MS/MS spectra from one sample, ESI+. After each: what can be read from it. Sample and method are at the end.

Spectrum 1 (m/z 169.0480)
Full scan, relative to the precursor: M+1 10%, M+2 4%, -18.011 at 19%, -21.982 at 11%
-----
- 55.0171;768 <C3H3O+>
- 56.0487;999
- 65.0374;738 <C5H5+>
- 67.0536;938 <C5H7+>
- 83.0450;507
- 94.0627;538
- 97.0635;876 <C6H9O+>
-----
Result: The ion is C8H9O4+. It comes off at 6.0 min. Energy setting: 20.
Ranked candidates for C8H8O4 [M+H]+: 29% 4,6-dimethyl-2-oxo-2H-pyran-5-carboxylic acid, Cc1cc(=O)oc(C)c1C(=O)O | 8% 3,5,9-trioxatetracyclo[5.3.1.02,6.08,10]undecan-4-one, O=C1OC2C3CC(C2O1)C1OC31 | 8% 4,9,11-trioxatetracyclo[5.3.1.02,6.08,10]undecan-3-one, O=C1OCC2C3OC(C4OC34)C12 | 5% 5-ethyl-6-oxopyran-2-carboxylic acid, CCc1ccc(C(=O)O)oc1=O | 50% other

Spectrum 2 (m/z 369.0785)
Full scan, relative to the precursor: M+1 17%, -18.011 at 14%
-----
- 43.0183;107 <C2H3O+>
- 45.0329;55 <C2H5O+>
- 56.0498;38
- 57.0330;40
- 61.0395;51
- 65.0388;40
- 121.0273;65 <C7H5O2+>
- 149.1051;43
- 150.0494;64
- 175.0777;38
- 178.0432;37
- 192.0636;118
- 193.0473;999 <C10H9O4+>
- 194.0505;40
- 194.0792;98
- 195.1085;43
- 201.0881;45
- 369.0787;72 <C16H17O10+ (precursor)>
-----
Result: Ion formula probably C16H17O10+. It comes off at 6.0 min. Energy setting: 20.
Ranked candidates for C16H16O10 [M+H]+: 10% Cc1cc(=O)oc2c(OC3OC(C(=O)O)C(O)C(O)C3O)c(O)ccc12 | 6% O=C(O)C1OC(Oc2ccc3cc(CO)oc(=O)c3c2)C(O)C(O)C1O | 3% Cc1cc(=O)oc2cc(OC3OC(C(=O)O)C(O)C(O)C3O)cc(O)c12 (in silico) | 81% other

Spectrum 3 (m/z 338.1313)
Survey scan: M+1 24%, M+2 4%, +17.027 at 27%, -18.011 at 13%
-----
- 41.0375;85 <C3H5+>
- 43.0172;143 <C2H3O+>
- 44.0492;96 <C2H6N+>
- 57.0309;99
- 86.0964;105 <C5H12N+>
- 88.0389;89 <C3H6NO2+>
- 103.0533;140 <C8H7+>
- 107.0479;129 <C7H7O+>
- 120.0791;999 <C8H10N+>
- 121.0102;83
- 127.0509;99
- 130.0843;89 <C6H12NO2+>
- 144.0425;246 <C9H6NO+>
- 145.0985;79
- 162.0546;581 <C9H8NO2+>
- 165.0904;92 <C10H13O2+>
- 235.1093;318
- 298.0859;80
-----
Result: Ion formula probably C15H20N3O6+. This scan alone may not settle the call. It comes off at 6.0 min. Energy setting: 20.
Ranked candidates for C15H19N3O6 [M+H]+: 13% Asp-Gly-Phe, NC(CC(=O)O)C(=O)NCC(=O)NC(Cc1ccccc1)C(=O)O | 6% Gly-Asp-Phe, NCC(=O)NC(CC(=O)O)C(=O)NC(Cc1ccccc1)C(=O)O | 81% other

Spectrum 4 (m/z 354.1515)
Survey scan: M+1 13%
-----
- 41.0384;36
- 55.0172;64 <C3H3O+>
- 57.0329;41 <C3H5O+>
- 58.0649;55 <C3H8N+>
- 60.0803;205 <C3H10N+>
- 67.0543;49 <C5H7+>
- 71.0112;36
- 71.0843;36
- 85.0272;31
- 108.0437;36
- 123.0425;110 <C7H7O2+>
- 151.0379;999 <C8H7O3+>
- 152.0426;77
- 159.0902;49
- 176.0678;30
- 180.0633;29
- 254.0994;26
- 354.1517;706 <C17H24NO7+ (precursor)>
-----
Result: C17H24NO7+; most likely C17H23NO7 as [M+H]+. No structure assigned. It comes off at 6.1 min. Energy setting: 20.

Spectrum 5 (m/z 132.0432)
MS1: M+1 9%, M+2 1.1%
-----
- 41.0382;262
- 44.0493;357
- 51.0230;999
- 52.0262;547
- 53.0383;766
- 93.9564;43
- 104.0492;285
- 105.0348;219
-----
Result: The ion is C8H6NO+. It comes off at 6.1 min. Energy setting: 20.

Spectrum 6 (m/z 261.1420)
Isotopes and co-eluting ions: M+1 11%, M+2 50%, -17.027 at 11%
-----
- 41.0382;999 <C3H5+>
- 43.0181;193 <C2H3O+>
- 44.0508;437
- 53.0376;382 <C4H5+>
- 55.0171;169 <C3H3O+>
- 55.0535;177 <C4H7+>
- 56.0481;934 <C3H6N+>
- 67.0542;250 <C5H7+>
- 70.0644;884 <C4H8N+>
- 84.0432;736 <C4H6NO+>
- 84.0799;232 <C5H10N+>
- 86.0967;489 <C5H12N+>
- 116.0703;343 <C5H10NO2+>
- 120.0788;596
- 132.1011;200 <C6H14NO2+>
- 142.0471;250
- 198.1091;642
- 244.1168;286 <C11H18NO5+>
-----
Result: Ion formula probably C11H21N2O5+. Class: Carboxylic acids and derivatives. It comes off at 6.1 min. Energy setting: 20.
Ranked candidates for C11H20N2O5 [M+H]+: 18% gamma-Glu-Ile, CCC(C)C(NC(=O)CCC(N)C(=O)O)C(=O)O | 6% gamma-Glutamylleucine, CC(C)CC(NC(=O)CCC(N)C(=O)O)C(=O)O | 6% 2-[[(4S)-4-amino-4-carboxybutanoyl]amino]hexanoic acid, CCCCC(NC(=O)CCC(N)C(=O)O)C(=O)O | 70% other

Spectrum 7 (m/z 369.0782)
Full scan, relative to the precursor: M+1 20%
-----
- 43.0173;210 <C2H3O+>
- 45.0321;97
- 55.0536;50 <C4H7+>
- 69.0695;64 <C5H9+>
- 70.0274;65
- 70.0641;53
- 86.1032;45
- 120.0795;47
- 121.0269;72 <C7H5O2+>
- 136.0739;48
- 174.0532;62
- 175.0794;59
- 193.0479;999 <C10H9O4+>
- 194.0518;110
- 194.0794;97
- 194.1531;87
- 196.0960;57
- 369.0771;69 <C16H17O10+ (precursor)>
-----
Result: Ion formula probably C16H17O10+. It comes off at 6.1 min. Energy setting: 20.

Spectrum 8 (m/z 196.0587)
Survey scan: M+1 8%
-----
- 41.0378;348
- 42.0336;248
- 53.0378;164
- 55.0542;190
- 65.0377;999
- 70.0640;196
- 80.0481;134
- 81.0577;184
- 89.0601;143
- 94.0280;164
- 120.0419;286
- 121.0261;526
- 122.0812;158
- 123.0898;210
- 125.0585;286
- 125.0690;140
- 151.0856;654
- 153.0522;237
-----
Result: The ion is C9H10NO4+. It comes off at 6.1 min. Energy setting: 20.

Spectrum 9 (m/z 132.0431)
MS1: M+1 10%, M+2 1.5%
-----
- 46.9314;50
- 50.0149;422 <C4H2+•>
- 51.0225;999 <C4H3+>
- 53.0370;289
- 53.0446;211
- 77.0380;300 <C6H5+>
- 104.0480;527 <C7H6N+>
- 132.0431;189 <C8H6NO+ (precursor)>
-----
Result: Ion formula probably C8H6NO+. It comes off at 6.1 min. Energy setting: 20.

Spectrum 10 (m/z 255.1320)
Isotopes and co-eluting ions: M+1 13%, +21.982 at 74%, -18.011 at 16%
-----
- 42.0337;151 <C2H4N+>
- 43.0178;617 <C2H3O+>
- 43.0542;238 <C3H7+>
- 45.0339;246 <C2H5O+>
- 55.0553;229
- 56.0486;880 <C3H6N+>
- 67.0414;282
- 67.0540;117 <C5H7+>
- 82.0646;467 <C5H8N+>
- 84.0796;999 <C5H10N+>
- 110.0697;335
- 126.0897;197 <C7H12NO+>
- 150.0902;643 <C9H12NO+>
- 156.0757;252
- 167.1156;891
- 173.0878;125
- 209.1264;481 <C11H17N2O2+>
- 210.0932;121
-----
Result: The ion is C12H19N2O4+. This scan alone may not settle the call. It comes off at 6.1 min. Energy setting: 20.

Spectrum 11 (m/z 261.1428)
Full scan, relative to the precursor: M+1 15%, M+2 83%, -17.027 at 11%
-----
- 41.0380;360 <C3H5+>
- 42.0416;175
- 43.0544;270 <C3H7+>
- 44.0497;395 <C2H6N+>
- 56.0491;644 <C3H6N+>
- 65.0375;192 <C5H5+>
- 67.0543;152 <C5H7+>
- 70.0645;217 <C4H8N+>
- 84.0438;302 <C4H6NO+>
- 86.0966;999 <C5H12N+>
- 103.0533;504 <C8H7+>
- 116.0695;467 <C5H10NO2+>
- 120.0800;919 <C8H10N+>
- 124.0393;167 <C6H6NO2+>
- 130.0633;180 <C9H8N+>
- 132.0999;292
- 198.1125;155
- 244.1168;280 <C11H18NO5+>
-----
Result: Ion formula probably C11H21N2O5+. Class: Carboxylic acids and derivatives. This scan alone may not settle the call. It comes off at 6.1 min. Energy setting: 20.
Ranked candidates for C11H20N2O5 [M+H]+: 15% gamma-Glu-Ile, CCC(C)C(NC(=O)CCC(N)C(=O)O)C(=O)O | 5% gamma-Glutamylleucine, CC(C)CC(NC(=O)CCC(N)C(=O)O)C(=O)O | 5% 2-[[(4S)-4-amino-4-carboxybutanoyl]amino]hexanoic acid, CCCCC(NC(=O)CCC(N)C(=O)O)C(=O)O | 75% other

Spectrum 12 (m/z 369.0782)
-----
- 41.0421;53
- 43.0176;75 <C2H3O+>
- 57.0697;81 <C4H9+>
- 60.0435;75
- 114.0653;67
- 121.0286;94
- 122.0833;53
- 132.0791;51
- 141.0166;61 <C6H5O4+>
- 148.1102;70
- 175.0758;83
- 192.0638;155
- 192.1027;53
- 193.0484;999 <C10H9O4+>
- 193.0887;72
- 194.0529;75
- 196.0927;84
- 369.0809;62 <C16H17O10+ (precursor)>
-----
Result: Ion formula probably C16H17O10+. This scan alone may not settle the call. It comes off at 6.1 min. Energy setting: 20.
Ranked candidates for C16H16O10 [M+H]+: 7% Cc1cc(=O)oc2c(OC3OC(C(=O)O)C(O)C(O)C3O)c(O)ccc12 | 4% O=C(O)C1OC(Oc2ccc3cc(CO)oc(=O)c3c2)C(O)C(O)C1O | 89% other

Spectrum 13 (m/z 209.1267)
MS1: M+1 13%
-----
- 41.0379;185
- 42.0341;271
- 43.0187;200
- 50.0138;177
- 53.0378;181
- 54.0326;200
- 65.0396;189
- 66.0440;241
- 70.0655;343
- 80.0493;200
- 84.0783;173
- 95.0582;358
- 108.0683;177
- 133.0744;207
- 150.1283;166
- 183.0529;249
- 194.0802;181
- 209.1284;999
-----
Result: By mass alone: 80.0493 C5H6N+, 53.0378 C4H5+, 41.0379 C3H5+. No formula scored well. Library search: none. It comes off at 6.1 min. Energy setting: 20.

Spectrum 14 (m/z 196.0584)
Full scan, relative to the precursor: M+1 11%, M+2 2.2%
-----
- 41.0390;137 <C3H5+>
- 42.0102;182
- 42.0340;324 <C2H4N+>
- 54.0106;142
- 55.0170;131 <C3H3O+>
- 55.0535;316 <C4H7+>
- 57.0332;129 <C3H5O+>
- 65.0380;341 <C5H5+>
- 65.0453;139
- 70.0642;238
- 107.0608;137
- 121.0267;999 <C7H5O2+>
- 121.0743;210
- 122.0834;271
- 123.0917;220
- 123.9955;187
- 151.0850;685
- 167.1245;131
-----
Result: Ion formula probably C9H10NO4+. It comes off at 6.1 min. Energy setting: 20.
Ranked candidates for C9H9NO4 [M+H]+: 23% salamidacetic acid, NC(=O)c1ccccc1OCC(=O)O | 4% 4-Hydroxyhippuric acid, O=C(O)CNC(=O)c1ccc(O)cc1 | 3% m-Hydroxyhippuric acid, O=C(O)CNC(=O)c1cccc(O)c1 | 70% other

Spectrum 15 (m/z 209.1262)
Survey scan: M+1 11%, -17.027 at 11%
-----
- 43.0175;556 <C2H3O+>
- 52.0174;459 <C3H2N+>
- 53.9960;403
- 54.0329;556 <C3H4N+>
- 55.0540;660 <C4H7+>
- 56.0489;403 <C3H6N+>
- 68.0369;540
- 69.0326;548 <C4H5O+>
- 79.0523;395
- 98.0602;379 <C5H8NO+>
- 109.0747;572 <C6H9N2+>
- 126.0650;491
- 139.0555;475
- 150.0507;475
- 151.0747;427 <C9H11O2+>
- 162.0608;435
- 196.0581;370
- 209.1283;999 <C11H17N2O2+ (precursor)>
-----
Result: Ion formula probably C11H17N2O2+. It comes off at 6.1 min. Energy setting: 20.

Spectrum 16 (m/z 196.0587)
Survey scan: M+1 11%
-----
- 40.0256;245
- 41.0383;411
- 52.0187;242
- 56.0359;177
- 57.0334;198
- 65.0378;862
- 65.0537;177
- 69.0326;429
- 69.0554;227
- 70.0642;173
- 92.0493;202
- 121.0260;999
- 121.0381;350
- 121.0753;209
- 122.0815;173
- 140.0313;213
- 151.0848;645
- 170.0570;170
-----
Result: The ion is C9H10NO4+. It comes off at 6.1 min. Energy setting: 20.

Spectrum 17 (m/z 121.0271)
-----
- 40.0264;31
- 41.0383;307
- 42.0334;43
- 43.0168;54
- 43.9892;45
- 51.0213;42
- 53.0019;125 <C3HO+>
- 53.0082;35
- 53.0383;86
- 55.0186;104
- 62.9887;51
- 65.0379;999 <C5H5+>
- 66.0411;37
- 79.0553;35
- 104.0560;41
- 105.0429;70
-----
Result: C7H5O2+; most likely C7H4O2 as [M+H]+. No structure assigned. It comes off at 6.1 min. Energy setting: 20.
Ranked candidates: 22% cyclopenta[b]furan-4-one, O=C1C=Cc2occc21 as [M+H]+ | 8% 4-Hydroxybenzoic acid, O=C(O)c1ccc(O)cc1 as [M+H-H2O]+ | 5% O=C1C=Cc2cocc21 as [M+H]+ (in silico) | 4% bicyclo[4.1.0]hepta-1(6),3-diene-2,5-dione, O=C1C=CC(=O)C2=C1C2 as [M+H]+ | 4% 8-oxabicyclo[3.2.1]octa-1(7),3,5-trien-2-one, O=c1ccc2ccc1o2 as [M+H]+ | 57% other

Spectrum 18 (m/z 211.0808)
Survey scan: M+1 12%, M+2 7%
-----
- 41.0259;285
- 41.0384;175 <C3H5+>
- 42.0336;969 <C2H4N+>
- 43.0177;126 <C2H3O+>
- 44.0504;128
- 45.0323;158 <C2H5O+>
- 51.0224;122 <C4H3+>
- 53.0129;167 <C2HN2+>
- 55.0541;137 <C4H7+>
- 58.0287;248 <C2H4NO+>
- 65.0376;246 <C5H5+>
- 70.0288;124 <C3H4NO+>
- 73.0647;135 <C4H9O+>
- 127.0853;231 <C6H11N2O+>
- 140.0889;124
- 179.0517;124
- 196.0580;605 <C7H8N4O3+•>
- 211.0806;999 <C8H11N4O3+ (precursor)>
-----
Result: Tentatively 1,3,7-trimethyluric acid, Cn1c(=O)c2c(nc(O)n2C)n(C)c1=O (C8H10N4O3, [M+H]+). It comes off at 6.1 min. Energy setting: 20.
Ranked candidates for C8H10N4O3 [M+H]+: 56% 1,3,7-trimethyluric acid, Cn1c(=O)c2c(nc(O)n2C)n(C)c1=O | 44% other

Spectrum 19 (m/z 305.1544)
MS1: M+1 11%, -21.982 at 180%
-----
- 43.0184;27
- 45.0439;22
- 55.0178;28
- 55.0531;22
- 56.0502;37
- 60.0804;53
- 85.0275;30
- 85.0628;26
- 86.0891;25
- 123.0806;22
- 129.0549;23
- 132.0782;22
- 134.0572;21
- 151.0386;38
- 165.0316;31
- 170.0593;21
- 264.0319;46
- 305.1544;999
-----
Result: The ion is C12H26NaO7+. This ion alone may not settle the call. It comes off at 6.1 min. Energy setting: 20.

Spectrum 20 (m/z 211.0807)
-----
- 40.0265;133
- 41.0384;221 <C3H5+>
- 42.0338;938 <C2H4N+>
- 43.0178;123 <C2H3O+>
- 54.0327;130 <C3H4N+>
- 56.0486;246 <C3H6N+>
- 57.0440;404 <C2H5N2+>
- 66.0339;155 <C4H4N+>
- 85.0394;145 <C3H5N2O+>
- 112.0541;118
- 117.0649;113 <C4H9N2O2+>
- 126.0650;165 <C5H8N3O+>
- 141.1009;130
- 154.0613;347
- 167.0894;130
- 168.0375;121
- 196.0567;436
- 211.0817;999 <C8H11N4O3+ (precursor)>
-----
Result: Tentatively 1,3,7-trimethyluric acid, Cn1c(=O)c2c(nc(O)n2C)n(C)c1=O (C8H10N4O3, [M+H]+). It comes off at 6.1 min. Energy setting: 20.
Ranked candidates for C8H10N4O3 [M+H]+: 56% 1,3,7-trimethyluric acid, Cn1c(=O)c2c(nc(O)n2C)n(C)c1=O | 30% 1,3,9-trimethyluric acid, Cn1c(=O)c2[nH]c(=O)n(C)c2n(C)c1=O | 4% 1,7,9-trimethyl-3H-purine-2,6,8-trione, Cn1c(=O)[nH]c2c(c1=O)n(C)c(=O)n2C | 10% other

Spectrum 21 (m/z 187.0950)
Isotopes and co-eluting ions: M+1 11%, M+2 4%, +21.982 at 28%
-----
- 41.0370;129
- 42.0338;156
- 43.0168;184 <C2H3O+>
- 45.0335;197 <C2H5O+>
- 53.0038;112
- 55.0588;126
- 57.0686;255 <C4H9+>
- 65.0383;150 <C5H5+>
- 67.0538;139 <C5H7+>
- 73.0097;139
- 81.0321;116 <C5H5O+>
- 85.0281;999 <C4H5O2+>
- 86.0310;105
- 116.0600;177
- 144.0626;173
-----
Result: Ion formula probably C9H15O4+. It comes off at 6.1 min. Energy setting: 20.

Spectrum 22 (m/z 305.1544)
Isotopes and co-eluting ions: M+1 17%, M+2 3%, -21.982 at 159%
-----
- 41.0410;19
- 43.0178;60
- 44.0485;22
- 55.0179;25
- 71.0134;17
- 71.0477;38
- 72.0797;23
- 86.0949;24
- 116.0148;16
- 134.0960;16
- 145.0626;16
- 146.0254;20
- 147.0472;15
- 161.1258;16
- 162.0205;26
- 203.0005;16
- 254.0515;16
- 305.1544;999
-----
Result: By mass alone: 55.0179 C3H3O+, 43.0178 C2H3O+. No formula scored well. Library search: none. It comes off at 6.1 min. Energy setting: 20.

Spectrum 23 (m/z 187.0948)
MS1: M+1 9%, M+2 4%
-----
- 41.0384;686 <C3H5+>
- 45.0082;232
- 53.0405;217
- 55.0540;237 <C4H7+>
- 57.0335;282 <C3H5O+>
- 85.0277;999 <C4H5O2+>
- 118.0621;106
- 140.0334;227
- 141.0680;187
- 144.0764;227
- 154.0200;45
-----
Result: Ion formula probably C9H15O4+. It comes off at 6.1 min. Energy setting: 20.

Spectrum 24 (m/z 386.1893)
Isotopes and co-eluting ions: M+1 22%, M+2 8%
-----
- 43.0182;75 <C2H3O+>
- 43.0540;57 <C3H7+>
- 45.0328;54 <C2H5O+>
- 55.0167;59 <C3H3O+>
- 57.0327;82 <C3H5O+>
- 60.0784;46
- 73.0286;70 <C3H5O2+>
- 95.0586;192
- 112.0852;199 <C5H10N3+>
- 192.0624;61
- 192.1469;89
- 193.0987;47
- 209.0461;47
- 210.1579;999 <C11H20N3O+>
- 211.0973;61
- 211.1622;61
- 345.9510;48
- 386.1838;59
-----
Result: C17H28N3O7+; most likely C17H27N3O7 as [M+H]+. No structure assigned. Class: Organooxygen compounds. This scan alone may not settle the call. It comes off at 6.1 min. Energy setting: 20.
Ranked candidates for C17H27N3O7 [M+H]+: 15% CCCCCC(=O)NCCc1cncn1C1OC(C(=O)O)C(O)C(O)C1O (in silico) | 85% other

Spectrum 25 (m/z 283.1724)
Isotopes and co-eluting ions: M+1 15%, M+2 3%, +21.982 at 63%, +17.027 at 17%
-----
- 43.0177;30
- 44.0494;36
- 45.0333;999 <C2H5O+>
- 46.0274;41
- 46.0358;24
- 53.0357;21
- 70.0275;32
- 89.0589;82 <C4H9O2+>
- 120.0788;32
- 121.0819;22
- 130.0483;43
- 132.0506;22
- 196.0450;99
- 225.0229;38
- 242.0558;25
-----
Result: Tentatively Hexaethylene glycol, OCCOCCOCCOCCOCCOCCO (C12H26O7, [M+H]+). Class: Organooxygen compounds. This scan alone may not settle the call. It comes off at 6.1 min. Energy setting: 20.
Ranked candidates for C12H26O7 [M+H]+: 68% Hexaethylene glycol, OCCOCCOCCOCCOCCOCCO | 32% other

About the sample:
Source: Homo sapiens
Mass spectrometer: Bruker TIMS tof MS
Study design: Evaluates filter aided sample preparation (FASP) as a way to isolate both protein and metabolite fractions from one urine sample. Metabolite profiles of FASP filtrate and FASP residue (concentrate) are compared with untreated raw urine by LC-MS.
Extract: FASP residue (concentrate)
Material: urine
This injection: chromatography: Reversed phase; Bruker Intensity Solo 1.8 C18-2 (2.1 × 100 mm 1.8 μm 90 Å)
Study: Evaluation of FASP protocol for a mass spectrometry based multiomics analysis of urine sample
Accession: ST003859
